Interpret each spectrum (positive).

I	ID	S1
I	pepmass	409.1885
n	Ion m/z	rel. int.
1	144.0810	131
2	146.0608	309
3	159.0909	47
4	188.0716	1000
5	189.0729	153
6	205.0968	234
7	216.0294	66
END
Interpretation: Ion formula C22H25N4O4+; adduct and structure open. A better scan would help confirm this. Retention time: 2.1 min.

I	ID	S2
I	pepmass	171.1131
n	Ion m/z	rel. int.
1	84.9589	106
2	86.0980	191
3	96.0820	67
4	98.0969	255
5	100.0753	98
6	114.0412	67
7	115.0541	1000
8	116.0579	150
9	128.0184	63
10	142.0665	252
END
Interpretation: Best ion formula, uncertain: C8H15N2O2+. Much of the strong signal is not assigned to this ion. Retention time: 2.1 min.

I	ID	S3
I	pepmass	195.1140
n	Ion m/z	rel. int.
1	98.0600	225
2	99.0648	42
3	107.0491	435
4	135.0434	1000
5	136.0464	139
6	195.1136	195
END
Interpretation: Small ions: 107.0491 C7H7O+, 98.0600 C5H8NO+. Retention time: 2.2 min.

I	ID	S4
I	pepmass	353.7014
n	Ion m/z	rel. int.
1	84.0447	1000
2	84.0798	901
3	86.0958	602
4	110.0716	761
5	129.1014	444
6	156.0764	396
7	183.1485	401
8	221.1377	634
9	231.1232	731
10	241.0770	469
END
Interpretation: Small ions: 86.0958 C5H12N+, 84.0447 C4H6NO+. Often a marker: 86.0958 (leucine or isoleucine immonium), 84.0447 (glutamate or glutamine fragment); isomers are possible. Retention time: 2.2 min.

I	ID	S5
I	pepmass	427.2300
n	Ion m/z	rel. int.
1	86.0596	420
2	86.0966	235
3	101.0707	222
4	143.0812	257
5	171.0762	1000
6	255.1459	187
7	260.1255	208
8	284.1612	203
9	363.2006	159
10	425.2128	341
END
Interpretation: Small ions: 171.0762 C7H11N2O3+, 143.0812 C6H11N2O2+, 101.0707 C4H9N2O+, 86.0966 C5H12N+, 86.0596 C4H8NO+. Often a marker: 86.0966 (leucine or isoleucine immonium); isomers are possible. Tentative formulas, best first: C18H31N6O6+ (score 0.11, explains 97%). Retention time: 2.3 min.

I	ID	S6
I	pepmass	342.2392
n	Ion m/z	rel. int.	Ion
1	86.0959	1000	C5H12N+
2	181.0965	82	C9H13N2O2+ loss of C8H19NO2
3	183.1482	369	C10H19N2O+ loss of C7H13NO3
4	199.1774	111
5	211.1466	186
6	227.1785	82
7	229.1548	815	C11H21N2O3+ loss of C6H11NO
8	231.1713	164
9	291.0996	76
10	309.1086	89
END
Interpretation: [M+H]+ of C17H31N3O4; a weak lead is diprotin A, CCC(C)C(N)C(=O)N1CCCC1C(=O)NC(C(=O)O)C(C)CC or something close to it. Likely class: Carboxylic acids and derivatives. Retention time: 2.6 min.
Ranked candidates for C17H31N3O4 [M+H]+: diprotin A, CCC(C)C(N)C(=O)N1CCCC1C(=O)NC(C(=O)O)C(C)CC 23%; Leu-Pro-Ile, CCC(C)C(NC(=O)C1CCCN1C(=O)C(N)CC(C)C)C(=O)O 4%; other 73%

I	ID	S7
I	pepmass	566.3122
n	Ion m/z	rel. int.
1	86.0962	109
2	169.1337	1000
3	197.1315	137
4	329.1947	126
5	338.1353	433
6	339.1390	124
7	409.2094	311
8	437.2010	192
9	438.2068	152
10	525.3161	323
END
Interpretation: Small ions: 169.1337 C9H17N2O+, 86.0962 C5H12N+. Retention time: 2.6 min.

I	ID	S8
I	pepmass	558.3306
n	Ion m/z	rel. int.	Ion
1	127.0829	128
2	171.0759	128	C7H11N2O3+
3	171.1472	300
4	200.1012	103
5	263.1397	1000	C14H19N2O3+
6	282.1173	108
7	360.1926	767
8	374.2067	105	C20H28N3O4+ loss of C9H16N2O2
9	380.1290	111
10	556.2751	98
END
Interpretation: [M+H]+ of C29H43N5O6; a weak lead is CC(C)C(N)C(=O)NC(C(=O)N1CCCC1C(=O)N1CCCC1C(=O)NC(Cc1ccccc1)C(=O)O)C(C)C or something close to it. A better scan would help confirm this. Retention time: 2.7 min.
Ranked candidates for C29H43N5O6 [M+H]+: CC(C)C(N)C(=O)NC(C(=O)N1CCCC1C(=O)N1CCCC1C(=O)NC(Cc1ccccc1)C(=O)O)C(C)C 36%; other 64%

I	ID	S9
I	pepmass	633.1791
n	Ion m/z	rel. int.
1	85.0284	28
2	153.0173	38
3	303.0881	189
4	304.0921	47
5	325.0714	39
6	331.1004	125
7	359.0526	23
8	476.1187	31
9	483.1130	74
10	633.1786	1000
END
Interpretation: Ion formula C28H34NaO15+; adduct and structure open. A better scan would help confirm this. Retention time: 2.9 min.

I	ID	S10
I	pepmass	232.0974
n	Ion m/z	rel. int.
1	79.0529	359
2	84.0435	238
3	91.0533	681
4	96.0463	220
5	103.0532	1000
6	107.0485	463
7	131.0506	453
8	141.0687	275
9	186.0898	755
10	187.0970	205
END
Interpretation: Ion C13H14NO3+, likely [M+H]+ of C13H13NO3; structure open. Retention time: 2.9 min.

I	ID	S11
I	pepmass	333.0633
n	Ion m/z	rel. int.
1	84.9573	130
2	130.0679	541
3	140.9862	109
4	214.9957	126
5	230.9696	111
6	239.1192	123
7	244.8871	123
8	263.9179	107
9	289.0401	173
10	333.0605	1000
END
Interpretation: Ion formula C12H14N4NaO4S+; adduct and structure open. Another ion of the same compound would help confirm this. Retention time: 3.4 min.

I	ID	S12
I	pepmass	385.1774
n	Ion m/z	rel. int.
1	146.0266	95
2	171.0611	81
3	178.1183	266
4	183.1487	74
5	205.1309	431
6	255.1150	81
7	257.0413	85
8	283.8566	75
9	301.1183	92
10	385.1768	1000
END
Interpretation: Best ion formula, uncertain: C21H25N2O5+. A better scan would help confirm this. Retention time: 3.4 min.

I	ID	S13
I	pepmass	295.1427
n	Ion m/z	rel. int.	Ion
1	85.0400	102	C3H5N2O+
2	86.0986	94
3	113.0330	102
4	120.0801	1000	C8H10N+ loss of C10H9NO2
5	121.0825	124
6	121.1031	100
7	131.0716	206
8	209.0685	112
9	222.1282	473	C16H16N+ loss of C2H3NO2
10	250.0339	96
END
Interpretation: Best ion formula, uncertain: C18H19N2O2+. A better scan would help confirm this. Retention time: 3.5 min.

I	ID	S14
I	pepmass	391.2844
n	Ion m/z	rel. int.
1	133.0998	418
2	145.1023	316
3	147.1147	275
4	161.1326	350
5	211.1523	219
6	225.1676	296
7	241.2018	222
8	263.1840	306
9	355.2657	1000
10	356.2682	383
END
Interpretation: Ion formula C24H39O4+; adduct and structure open. Much of the strong signal is not assigned to this ion. Retention time: 4.0 min.

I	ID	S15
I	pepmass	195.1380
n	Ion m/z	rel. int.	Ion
1	79.0538	282	C6H7+ loss of C6H12O2
2	95.0860	198	C7H11+ loss of C5H8O2
3	105.0693	115	C8H9+ loss of C4H10O2
4	107.0488	612	C7H7O+ loss of C5H12O
5	107.0860	97	C8H11+ loss of C4H8O2
6	135.0449	1000
7	136.0474	130
8	146.9690	88
9	167.0737	90
10	178.0333	87
END
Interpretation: Ion C12H19O2+, likely [M+H]+ of C12H18O2; structure open. Retention time: 4.1 min.
Ranked candidates for C12H18O2 [M+H]+: Sedanolide, CCCCC1OC(=O)C2=CCCCC21 46%; 4-(6-hydroxyhexyl)phenol, OCCCCCCc1ccc(O)cc1 4%; 2-(4-ethoxyphenyl)-2-methylpropan-1-ol, CCOc1ccc(C(C)(C)CO)cc1 3%; other 47%

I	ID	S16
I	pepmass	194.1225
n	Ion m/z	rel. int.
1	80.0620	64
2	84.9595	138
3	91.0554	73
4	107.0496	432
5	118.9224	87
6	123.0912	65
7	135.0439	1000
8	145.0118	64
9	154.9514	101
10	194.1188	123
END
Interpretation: No annotation. Retention time: 4.2 min.

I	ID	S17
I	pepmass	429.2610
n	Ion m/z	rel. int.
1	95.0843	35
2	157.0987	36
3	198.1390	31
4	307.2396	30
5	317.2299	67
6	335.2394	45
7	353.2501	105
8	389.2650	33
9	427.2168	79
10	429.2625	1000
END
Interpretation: Best ion formula, uncertain: C24H38NaO5+. Retention time: 4.4 min.

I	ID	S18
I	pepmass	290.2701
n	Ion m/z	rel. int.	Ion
1	88.0755	197	C4H10NO+
2	136.9265	127
3	160.0715	112
4	184.0132	83
5	205.1057	147
6	216.8569	95
7	223.1196	132
8	242.2484	1000	C15H32NO+ loss of CH4O2
9	243.2493	117
10	290.2681	422	C16H36NO3+ (precursor)
END
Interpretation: Ion formula C16H36NO3+; adduct and structure open. A better scan would help confirm this. Retention time: 4.5 min.

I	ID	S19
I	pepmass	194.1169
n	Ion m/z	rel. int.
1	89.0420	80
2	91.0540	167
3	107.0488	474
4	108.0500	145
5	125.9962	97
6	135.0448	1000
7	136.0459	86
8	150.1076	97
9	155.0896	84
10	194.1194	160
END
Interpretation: Ion formula C11H16NO2+; adduct and structure open. A better scan would help confirm this. Retention time: 5.0 min.

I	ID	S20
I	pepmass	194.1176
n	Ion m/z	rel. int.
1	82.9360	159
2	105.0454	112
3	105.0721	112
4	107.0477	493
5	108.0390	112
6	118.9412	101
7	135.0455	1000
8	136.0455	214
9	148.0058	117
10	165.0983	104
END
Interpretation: Ion formula C11H16NO2+; adduct and structure open. A better scan would help confirm this. Retention time: 5.1 min.

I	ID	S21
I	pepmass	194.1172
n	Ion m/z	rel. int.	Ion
1	90.9044	91
2	107.0480	749	C7H7O+ loss of C4H9NO
3	112.9927	98
4	116.0134	100
5	123.9682	77
6	131.9573	112
7	135.0430	1000	C8H7O2+ loss of C3H9N
8	136.0548	113
9	162.9063	77
10	172.9532	76
END
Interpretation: Best ion formula, uncertain: C11H16NO2+. Retention time: 5.1 min.

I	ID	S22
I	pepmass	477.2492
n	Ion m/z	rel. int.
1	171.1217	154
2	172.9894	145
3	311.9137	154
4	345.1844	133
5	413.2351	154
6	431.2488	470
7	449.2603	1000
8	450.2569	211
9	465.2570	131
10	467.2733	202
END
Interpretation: Best ion formula, uncertain: C27H33N4O4+. A better scan would help confirm this. Retention time: 5.1 min.

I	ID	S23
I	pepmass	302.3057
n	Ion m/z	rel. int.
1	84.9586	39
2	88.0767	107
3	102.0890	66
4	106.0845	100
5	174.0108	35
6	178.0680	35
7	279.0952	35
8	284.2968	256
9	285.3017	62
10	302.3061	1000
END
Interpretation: Ion formula C18H40NO2+; adduct and structure open. Retention time: 5.1 min.

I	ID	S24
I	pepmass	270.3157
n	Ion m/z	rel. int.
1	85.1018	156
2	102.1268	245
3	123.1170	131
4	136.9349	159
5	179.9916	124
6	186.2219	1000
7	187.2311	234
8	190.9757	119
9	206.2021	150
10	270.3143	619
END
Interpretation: Ion formula C18H40N+; adduct and structure open. Retention time: 5.2 min.

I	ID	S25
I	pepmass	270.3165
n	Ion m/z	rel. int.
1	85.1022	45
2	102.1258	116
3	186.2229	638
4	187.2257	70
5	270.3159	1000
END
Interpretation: Ion formula C18H40N+; adduct and structure open. A better scan would help confirm this. Retention time: 5.2 min.

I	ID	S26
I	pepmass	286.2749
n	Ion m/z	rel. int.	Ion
1	83.0496	99	C5H7O+
2	86.0593	111	C4H8NO+
3	95.0845	117	C7H11+ loss of C10H25NO2
4	238.2539	145
5	240.2707	428
6	250.2565	131
7	256.2639	1000	C16H34NO+ loss of CH2O
8	257.2656	127
9	268.2634	638	C17H34NO+ loss of H2O
10	286.2733	516	C17H36NO2+ (precursor)
END
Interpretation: Ion formula C17H36NO2+; adduct and structure open. A better scan would help confirm this. Retention time: 5.2 min.

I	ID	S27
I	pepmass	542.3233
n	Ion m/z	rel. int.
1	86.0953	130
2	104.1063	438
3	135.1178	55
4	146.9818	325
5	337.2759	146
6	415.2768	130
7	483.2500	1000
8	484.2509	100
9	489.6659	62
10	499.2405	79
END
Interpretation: Ion formula C26H50NNaO7P+; adduct and structure open. Another ion of the same compound would help confirm this. Retention time: 6.0 min.

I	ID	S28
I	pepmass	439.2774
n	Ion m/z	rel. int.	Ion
1	126.9637	144	C2NaO5+
2	128.0324	255	C3H7NNaO3+
3	182.1404	176
4	192.0883	138	C10H12N2O2+•
5	256.0081	144
6	284.0015	149
7	352.2478	409	C20H34NO4+ loss of CH6NNaO2
8	369.1673	146
9	421.2668	241	C21H38N2NaO5+ loss of H2O
10	439.2792	1000	C21H40N2NaO6+ (precursor)
END
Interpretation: Best ion formula, uncertain: C21H40N2NaO6+. A better scan would help confirm this. Retention time: 6.1 min.

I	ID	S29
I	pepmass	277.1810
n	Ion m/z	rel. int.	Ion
1	84.9487	97
2	88.0363	84
3	88.0761	84
4	131.0010	174
5	135.1160	88	C10H15+ loss of C7H10O3
6	147.0442	1000	C9H7O2+ loss of C8H18O
7	147.1166	86	C11H15+ loss of C6H10O3
8	156.0054	107
9	160.9127	93
10	206.9749	93
END
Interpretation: Ion formula C17H25O3+; adduct and structure open. A better scan would help confirm this. Retention time: 6.1 min.
Ranked candidates for C17H24O3 [M+H]+: 3-(4-octoxyphenyl)prop-2-enoic acid, CCCCCCCCOc1ccc(C=CC(=O)O)cc1 8%; octyl (E)-3-(4-hydroxyphenyl)prop-2-enoate, CCCCCCCCOC(=O)C=Cc1ccc(O)cc1 3%; other 89%

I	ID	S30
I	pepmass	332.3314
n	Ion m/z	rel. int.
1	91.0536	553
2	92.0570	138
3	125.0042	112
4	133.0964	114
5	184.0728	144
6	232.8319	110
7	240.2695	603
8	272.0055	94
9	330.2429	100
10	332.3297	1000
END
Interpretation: Ion formula C23H42N+; adduct and structure open. Retention time: 6.2 min.

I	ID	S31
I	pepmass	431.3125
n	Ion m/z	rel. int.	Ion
1	83.0850	86	C6H11+
2	97.1006	92	C7H13+
3	106.0494	508	C3H8NO3+
4	116.0303	76
5	123.1186	98
6	135.1140	89
7	145.0602	1000	C5H9N2O3+
8	233.2279	222
9	280.2669	183
10	281.2674	85
END
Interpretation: Best ion formula, uncertain: C22H43N2O6+. A better scan would help confirm this. Retention time: 6.3 min.

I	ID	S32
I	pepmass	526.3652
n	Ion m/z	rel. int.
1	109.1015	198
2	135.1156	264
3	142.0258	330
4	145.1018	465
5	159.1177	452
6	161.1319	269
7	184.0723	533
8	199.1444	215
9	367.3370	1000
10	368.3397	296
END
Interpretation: Small ions: 161.1319 C12H17+, 109.1015 C8H13+. Retention time: 6.3 min.

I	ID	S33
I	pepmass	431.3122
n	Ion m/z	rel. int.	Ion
1	88.0385	109	C3H6NO2+
2	95.0837	129
3	106.0497	608	C3H8NO3+
4	116.0331	195	C4H6NO3+
5	145.0602	1000	C5H9N2O3+
6	163.0695	206
7	233.2257	135	C17H29+ loss of C5H14N2O6
8	251.2418	96
9	280.2603	212
10	413.3026	107
END
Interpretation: Best ion formula, uncertain: C22H43N2O6+. A better scan would help confirm this. Retention time: 6.3 min.

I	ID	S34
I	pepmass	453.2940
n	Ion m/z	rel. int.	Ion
1	128.0309	116	C3H7NNaO3+
2	163.0714	31	C5H11N2O4+
3	167.0437	31
4	188.9856	35
5	231.0280	30
6	366.2610	514	C19H37NNaO4+ loss of C3H5NO2
7	367.2665	105
8	435.2776	143
9	436.2882	66
10	453.2950	1000	C22H42N2NaO6+ (precursor)
END
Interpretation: Ion C22H42N2NaO6+, likely [M+Na]+ of C22H42N2O6; structure open. A better scan would help confirm this. Retention time: 6.3 min.
Ranked candidates for C22H42N2O6 [M+Na]+: N-3-hydroxy-13-methyl-hexadecanoyl glycyl-serine, CC(C)CCCCCCCCCCCC(O)CC(=O)NCC(=O)NC(CO)C(=O)O 30%; CCCCCCCCCCCCCCC(O)CC(=O)NCC(=O)NC(CO)C(=O)O (in silico) 4%; other 66%

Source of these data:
Sample origin: Bacteroides fragilis
Acquired on: maXis
Time: 72 h anaerobic incubation
Material: bacterial culture
Strain: Bacteroides fragilis CL05T00C42
Extract: methanol
Medium: fecal culture medium with bile salts
Method: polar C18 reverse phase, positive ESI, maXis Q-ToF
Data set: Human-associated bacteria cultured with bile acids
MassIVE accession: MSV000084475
